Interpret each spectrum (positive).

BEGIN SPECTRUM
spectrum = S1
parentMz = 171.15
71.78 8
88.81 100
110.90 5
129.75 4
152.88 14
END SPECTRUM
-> Ion formula probably C9H19N2O+. The call may need more than this one scan. RT 22.8 min. CE 35.

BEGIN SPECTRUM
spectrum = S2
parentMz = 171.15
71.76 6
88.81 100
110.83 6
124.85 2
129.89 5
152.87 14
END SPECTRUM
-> Ion formula probably C9H19N2O+. The call may need more than this one scan. RT 22.8 min. CE 35.

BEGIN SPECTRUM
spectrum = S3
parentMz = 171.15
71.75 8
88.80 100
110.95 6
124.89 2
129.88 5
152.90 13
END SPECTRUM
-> Ion formula probably C9H19N2O+. The call may need more than this one scan. RT 22.9 min. CE 35.

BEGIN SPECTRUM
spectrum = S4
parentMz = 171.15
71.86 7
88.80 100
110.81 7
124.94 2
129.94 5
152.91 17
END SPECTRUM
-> Ion formula probably C9H19N2O+. The call may need more than this one scan. RT 22.9 min. CE 35.

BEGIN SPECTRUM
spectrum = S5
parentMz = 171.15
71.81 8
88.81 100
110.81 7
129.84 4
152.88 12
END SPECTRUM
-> Ion formula probably C9H19N2O+. The call may need more than this one scan. RT 22.9 min. CE 35.

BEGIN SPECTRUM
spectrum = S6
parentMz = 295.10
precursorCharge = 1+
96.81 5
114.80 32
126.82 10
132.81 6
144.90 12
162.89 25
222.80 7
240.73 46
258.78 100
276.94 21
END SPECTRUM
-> Ion formula probably C11H19O9+. The call may need more than this one scan. RT 23.1 min. CE 35.

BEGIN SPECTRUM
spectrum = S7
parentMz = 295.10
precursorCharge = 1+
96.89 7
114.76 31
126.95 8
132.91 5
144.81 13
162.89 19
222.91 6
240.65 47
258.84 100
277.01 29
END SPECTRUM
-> Ion formula probably C11H19O9+. The call may need more than this one scan. RT 23.1 min. CE 35.

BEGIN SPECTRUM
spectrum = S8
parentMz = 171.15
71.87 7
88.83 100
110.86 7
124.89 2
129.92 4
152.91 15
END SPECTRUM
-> Ion formula probably C9H19N2O+. The call may need more than this one scan. RT 23.2 min. CE 35.

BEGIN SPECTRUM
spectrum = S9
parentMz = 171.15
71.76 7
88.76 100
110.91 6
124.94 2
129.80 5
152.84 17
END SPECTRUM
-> Ion formula probably C9H19N2O+. The call may need more than this one scan. RT 23.2 min. CE 35.

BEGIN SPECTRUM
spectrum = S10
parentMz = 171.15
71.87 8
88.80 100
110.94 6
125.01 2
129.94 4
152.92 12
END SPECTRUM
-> Ion formula probably C9H19N2O+. The call may need more than this one scan. RT 23.3 min. CE 35.

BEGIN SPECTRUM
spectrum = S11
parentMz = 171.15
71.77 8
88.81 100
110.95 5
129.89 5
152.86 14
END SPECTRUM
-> Ion formula probably C9H19N2O+. The call may need more than this one scan. RT 23.3 min. CE 35.

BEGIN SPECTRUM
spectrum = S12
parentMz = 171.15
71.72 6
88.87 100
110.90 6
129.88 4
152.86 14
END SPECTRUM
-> Ion formula probably C9H19N2O+. The call may need more than this one scan. RT 23.4 min. CE 35.

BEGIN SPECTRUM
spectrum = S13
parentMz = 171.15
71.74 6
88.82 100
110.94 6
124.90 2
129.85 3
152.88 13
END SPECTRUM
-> Ion formula probably C9H19N2O+. The call may need more than this one scan. RT 23.4 min. CE 35.

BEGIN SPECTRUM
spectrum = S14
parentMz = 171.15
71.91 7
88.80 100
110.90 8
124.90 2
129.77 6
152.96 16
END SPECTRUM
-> Ion formula probably C9H19N2O+. The call may need more than this one scan. RT 23.4 min. CE 35.

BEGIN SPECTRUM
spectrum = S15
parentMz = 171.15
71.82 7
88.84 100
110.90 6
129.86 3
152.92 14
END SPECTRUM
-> Ion formula probably C9H19N2O+. The call may need more than this one scan. RT 23.5 min. CE 35.

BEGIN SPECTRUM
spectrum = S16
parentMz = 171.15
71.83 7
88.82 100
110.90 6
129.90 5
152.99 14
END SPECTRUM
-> Ion formula probably C9H19N2O+. The call may need more than this one scan. RT 23.5 min. CE 35.

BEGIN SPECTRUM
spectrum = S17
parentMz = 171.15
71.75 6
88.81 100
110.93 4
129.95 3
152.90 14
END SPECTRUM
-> Ion formula probably C9H19N2O+. The call may need more than this one scan. RT 23.5 min. CE 35.

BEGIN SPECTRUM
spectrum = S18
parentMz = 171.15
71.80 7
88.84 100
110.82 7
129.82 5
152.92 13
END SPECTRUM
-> Ion formula probably C9H19N2O+. The call may need more than this one scan. RT 23.6 min. CE 35.

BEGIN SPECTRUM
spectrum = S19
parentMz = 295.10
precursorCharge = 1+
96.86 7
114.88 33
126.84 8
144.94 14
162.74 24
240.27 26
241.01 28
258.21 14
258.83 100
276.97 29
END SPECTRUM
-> Ion formula probably C11H19O9+. The call may need more than this one scan. RT 23.6 min. CE 35.

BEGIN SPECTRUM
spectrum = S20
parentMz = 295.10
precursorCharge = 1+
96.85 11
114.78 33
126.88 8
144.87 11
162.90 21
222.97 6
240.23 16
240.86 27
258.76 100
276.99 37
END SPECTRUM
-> Ion formula probably C11H19O9+. The call may need more than this one scan. RT 23.7 min. CE 35.

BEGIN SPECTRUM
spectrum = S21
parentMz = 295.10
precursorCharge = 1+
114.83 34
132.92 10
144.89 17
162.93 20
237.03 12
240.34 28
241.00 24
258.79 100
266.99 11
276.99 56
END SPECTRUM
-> Ion formula probably C11H19O9+. The call may need more than this one scan. RT 23.7 min. CE 35.

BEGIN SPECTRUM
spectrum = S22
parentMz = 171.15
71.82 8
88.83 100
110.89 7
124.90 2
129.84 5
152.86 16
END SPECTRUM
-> Ion formula probably C9H19N2O+. The call may need more than this one scan. RT 23.7 min. CE 35.

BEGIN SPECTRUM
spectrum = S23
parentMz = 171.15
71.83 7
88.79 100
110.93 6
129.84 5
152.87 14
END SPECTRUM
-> Ion formula probably C9H19N2O+. The call may need more than this one scan. RT 23.8 min. CE 35.

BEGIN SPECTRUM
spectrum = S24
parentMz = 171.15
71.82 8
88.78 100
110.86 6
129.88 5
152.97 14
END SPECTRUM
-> Ion formula probably C9H19N2O+. The call may need more than this one scan. RT 23.8 min. CE 35.

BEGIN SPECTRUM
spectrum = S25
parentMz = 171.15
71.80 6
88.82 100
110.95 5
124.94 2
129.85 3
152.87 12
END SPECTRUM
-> Ion formula probably C9H19N2O+. The call may need more than this one scan. RT 23.8 min. CE 35.

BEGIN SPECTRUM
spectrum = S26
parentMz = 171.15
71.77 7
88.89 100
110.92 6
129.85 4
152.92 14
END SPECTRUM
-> Ion formula probably C9H19N2O+. The call may need more than this one scan. RT 23.9 min. CE 35.

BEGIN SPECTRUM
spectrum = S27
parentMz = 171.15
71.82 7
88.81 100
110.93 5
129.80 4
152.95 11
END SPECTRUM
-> Ion formula probably C9H19N2O+. The call may need more than this one scan. RT 23.9 min. CE 35.

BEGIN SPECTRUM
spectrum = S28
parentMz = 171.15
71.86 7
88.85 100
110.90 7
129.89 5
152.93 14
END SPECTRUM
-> Ion formula probably C9H19N2O+. The call may need more than this one scan. RT 23.9 min. CE 35.

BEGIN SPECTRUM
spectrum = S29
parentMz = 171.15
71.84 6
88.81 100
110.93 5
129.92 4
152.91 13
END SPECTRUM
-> Ion formula probably C9H19N2O+. The call may need more than this one scan. RT 23.9 min. CE 35.

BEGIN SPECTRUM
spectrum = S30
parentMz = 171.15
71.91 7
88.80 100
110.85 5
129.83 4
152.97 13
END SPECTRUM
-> Ion formula probably C9H19N2O+. The call may need more than this one scan. RT 24.0 min. CE 35.

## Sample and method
Organism listed for the study: Solanum lycopersicum
Instrument: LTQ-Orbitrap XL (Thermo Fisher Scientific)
Sample: organism: Solanum lycopersicum; isolate: KTP001; dev stage: stage 1 fruit
Study: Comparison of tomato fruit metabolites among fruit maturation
